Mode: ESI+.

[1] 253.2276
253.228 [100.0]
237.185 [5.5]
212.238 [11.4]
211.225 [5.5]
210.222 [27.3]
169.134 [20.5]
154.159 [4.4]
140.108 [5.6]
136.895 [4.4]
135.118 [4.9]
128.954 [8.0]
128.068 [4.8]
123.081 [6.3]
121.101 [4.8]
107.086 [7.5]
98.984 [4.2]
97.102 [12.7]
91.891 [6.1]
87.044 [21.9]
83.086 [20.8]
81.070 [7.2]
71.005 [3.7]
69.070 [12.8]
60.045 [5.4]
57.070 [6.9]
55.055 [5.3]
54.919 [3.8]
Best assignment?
Best ion formula, uncertain: C15H29N2O+. Estimated probability 0.81. RT 320 s.
Peak formulas, by exact mass: 55.055 C4H7+; 57.070 C4H9+; 60.045 C2H6NO+; 69.070 C5H9+; 81.070 C6H9+; 83.086 C6H11+; 97.102 C7H13+; 107.086 C8H11+; 121.101 C9H13+; 123.081 C8H11O+; 135.118 C10H15+; 140.108 C8H14NO+; 154.159 C10H20N+ (C5H9NO lost); 169.134 C9H17N2O+ (C6H12 lost); 210.222 C14H28N+ (HNCO lost); 253.228 C15H29N2O+ precursor

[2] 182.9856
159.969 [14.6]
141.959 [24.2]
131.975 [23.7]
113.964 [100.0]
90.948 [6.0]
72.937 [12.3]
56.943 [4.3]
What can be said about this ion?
Reads as inorganic or metal-containing ion. Estimated probability 0.80. RT 322 s.

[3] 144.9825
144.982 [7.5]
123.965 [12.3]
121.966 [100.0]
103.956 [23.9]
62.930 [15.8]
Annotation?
Reads as inorganic or metal-containing ion. Estimated probability 0.80. RT 317 s.

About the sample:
Source: Homo sapiens
MS platform: Q Exactive
Study design: Untargeted LC-MS metabolomics of human stool samples from an Alzheimer's disease research center cohort.
Material: stool
Study: U19 Stanford ADRC Samples
Tags: metabolomics, stool samples
